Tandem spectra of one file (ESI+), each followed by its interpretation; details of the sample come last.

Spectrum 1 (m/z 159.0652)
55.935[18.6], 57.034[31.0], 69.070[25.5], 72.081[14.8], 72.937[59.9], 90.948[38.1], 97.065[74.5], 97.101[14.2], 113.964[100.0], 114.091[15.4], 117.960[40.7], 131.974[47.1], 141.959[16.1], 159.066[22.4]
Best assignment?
Best ion formula, uncertain: C7H11O4+. This spectrum alone may not be enough to confirm it. RT = 127 s

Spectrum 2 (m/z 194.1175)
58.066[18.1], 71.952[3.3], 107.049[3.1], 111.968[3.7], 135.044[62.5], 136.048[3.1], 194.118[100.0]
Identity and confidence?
Neutral losses: C3H9N to 135.044. Tentatively (4-carboxyphenyl)methyl-trimethylazanium, C[N+](C)(C)Cc1ccc(C(=O)O)cc1 or a related isomer (C11H16NO2, [M]+). RT = 128 s.
Possible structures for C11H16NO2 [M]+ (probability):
  (4-carboxyphenyl)methyl-trimethylazanium, C[N+](C)(C)Cc1ccc(C(=O)O)cc1 0.48
  (3-carboxyphenyl)methyl-trimethylazanium, C[N+](C)(C)Cc1cccc(C(=O)O)c1 0.06
  not listed 0.46

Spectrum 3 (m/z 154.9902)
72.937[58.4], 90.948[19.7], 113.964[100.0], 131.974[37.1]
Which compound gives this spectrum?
Reads as inorganic or metal-containing ion. RT = 129 s

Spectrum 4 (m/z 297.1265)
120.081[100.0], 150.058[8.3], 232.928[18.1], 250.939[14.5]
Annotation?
Peaks explained: 150.058 C5H12NO2S+, 120.081 C8H10N+. [M+H]+ of C14H20N2O3S; probably H-Phe-Met-OH, CSCCC(NC(=O)C(N)Cc1ccccc1)C(=O)O or a near isomer. Class: Carboxylic acids and derivatives. RT = 131 s.
Possible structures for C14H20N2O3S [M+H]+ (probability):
  H-Phe-Met-OH, CSCCC(NC(=O)C(N)Cc1ccccc1)C(=O)O 0.73
  not listed 0.27

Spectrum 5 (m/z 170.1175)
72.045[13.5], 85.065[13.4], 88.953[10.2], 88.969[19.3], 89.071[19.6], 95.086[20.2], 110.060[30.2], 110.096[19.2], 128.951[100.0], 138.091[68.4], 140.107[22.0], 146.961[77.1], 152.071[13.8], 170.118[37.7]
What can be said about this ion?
Neutral losses: CH2O to 140.107, CH4O to 138.091, C2H4O2 to 110.096, C2H5NO2 to 95.086. Main product ions: 138.091 C8H12NO+, 110.060 C6H8NO+. C9H16NO2+; most likely C9H15NO2 as [M+H]+. No structure assigned. RT = 134 s

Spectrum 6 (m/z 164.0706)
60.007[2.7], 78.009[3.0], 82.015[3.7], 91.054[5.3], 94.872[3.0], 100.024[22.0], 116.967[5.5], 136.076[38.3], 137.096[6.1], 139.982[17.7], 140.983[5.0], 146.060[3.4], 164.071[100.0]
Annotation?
Neutral losses: CO to 136.076. Best ion formula, uncertain: C9H10NO2+. This scan alone may not settle the call. RT = 138 s

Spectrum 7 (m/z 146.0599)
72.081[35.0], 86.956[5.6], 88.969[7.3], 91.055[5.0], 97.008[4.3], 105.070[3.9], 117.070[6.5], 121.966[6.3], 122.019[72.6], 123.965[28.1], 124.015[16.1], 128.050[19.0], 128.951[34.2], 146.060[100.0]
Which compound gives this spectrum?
Neutral losses: H2O to 128.050. The ion is C9H8NO+. This scan alone may not settle the call. Some main peaks are unassigned, so the spectrum may be mixed. RT = 138 s

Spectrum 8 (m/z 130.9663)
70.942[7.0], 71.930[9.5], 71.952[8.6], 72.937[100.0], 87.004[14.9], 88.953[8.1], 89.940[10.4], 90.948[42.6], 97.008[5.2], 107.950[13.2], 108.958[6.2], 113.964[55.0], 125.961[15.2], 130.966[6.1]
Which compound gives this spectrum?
Reads as inorganic or metal-containing ion. RT = 139 s

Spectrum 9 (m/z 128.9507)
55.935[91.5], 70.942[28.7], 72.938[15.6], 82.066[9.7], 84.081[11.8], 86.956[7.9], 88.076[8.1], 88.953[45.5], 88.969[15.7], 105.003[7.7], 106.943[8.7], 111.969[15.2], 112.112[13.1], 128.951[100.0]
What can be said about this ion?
Reads as inorganic or metal-containing ion. RT = 139 s

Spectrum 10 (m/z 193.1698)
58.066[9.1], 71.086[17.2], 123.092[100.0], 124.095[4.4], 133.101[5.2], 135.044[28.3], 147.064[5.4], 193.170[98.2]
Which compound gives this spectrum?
Best ion formula, uncertain: C12H21N2+. RT = 140 s

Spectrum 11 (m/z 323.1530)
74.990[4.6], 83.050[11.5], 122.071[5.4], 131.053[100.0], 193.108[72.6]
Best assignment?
Candidate ion formulas, none certain: C15H23N4O2S+ 0.71. If right, neutral C15H22N4O2S, [M+H]+. Under C15H23N4O2S+: peaks explained: 193.108 C9H13N4O+, 131.053 C6H11OS+, 122.071 C6H8N3+, 83.050 C5H7O+. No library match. RT = 141 s

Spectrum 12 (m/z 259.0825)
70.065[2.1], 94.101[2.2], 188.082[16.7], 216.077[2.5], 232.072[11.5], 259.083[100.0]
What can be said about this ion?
Neutral losses: HCN to 232.072, HNCO to 216.077. Tentatively 8-methoxy-7-methyl-1H-benzo[g]pteridine-2,4-dione, COc1cc2nc3[nH]c(=O)[nH]c(=O)c3nc2cc1C (C12H10N4O3, [M+H]+). Class: Pteridines and derivatives. RT = 141 s.
Possible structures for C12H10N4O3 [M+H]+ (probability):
  8-methoxy-7-methyl-1H-benzo[g]pteridine-2,4-dione, COc1cc2nc3[nH]c(=O)[nH]c(=O)c3nc2cc1C 0.55
  Cc1cc2[nH]c3nc(=O)[nH]c(=O)c-3nc2c(O)c1C (in silico) 0.03
  not listed 0.42

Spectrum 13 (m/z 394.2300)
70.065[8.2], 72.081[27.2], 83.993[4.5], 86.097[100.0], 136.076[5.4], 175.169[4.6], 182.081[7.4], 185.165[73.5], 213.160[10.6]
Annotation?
Small ions: 136.076 C8H10NO+, 86.097 C5H12N+, 72.081 C4H10N+, 70.065 C4H8N+. Commonly read as 86.097 (leucine or isoleucine immonium), though other structures fit. No formula scored well. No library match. RT = 142 s

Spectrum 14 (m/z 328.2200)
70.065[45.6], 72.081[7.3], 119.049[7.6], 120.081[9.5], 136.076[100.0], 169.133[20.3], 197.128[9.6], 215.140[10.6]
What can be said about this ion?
C16H30N3O4+; most likely C16H29N3O4 as [M+H]+. No structure assigned. RT = 143 s.
Possible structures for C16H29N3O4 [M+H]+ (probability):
  CCC(C)C(NC(=O)C1CCCN1C(=O)C(N)C(C)C)C(=O)O 0.05
  Diprotin B, CC(C)CC(NC(=O)C1CCCN1C(=O)C(N)C(C)C)C(=O)O 0.05
  Ile-Pro-Val, CCC(C)C(N)C(=O)N1CCCC1C(=O)NC(C(=O)O)C(C)C 0.05
  not listed 0.85

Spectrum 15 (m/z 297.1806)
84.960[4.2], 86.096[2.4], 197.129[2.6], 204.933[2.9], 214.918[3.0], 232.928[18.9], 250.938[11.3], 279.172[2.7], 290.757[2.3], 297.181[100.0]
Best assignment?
Reads as inorganic or metal-containing ion. RT = 144 s

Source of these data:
Source: Rattus norvegicus
Mass spectrometer: Q Exactive
Preparation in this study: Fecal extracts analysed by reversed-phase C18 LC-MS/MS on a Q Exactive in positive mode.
Setting: normal light-dark cycle
Material: feces
Treatment: control diet
Title: ONR Primary - Rat - fecal
Repository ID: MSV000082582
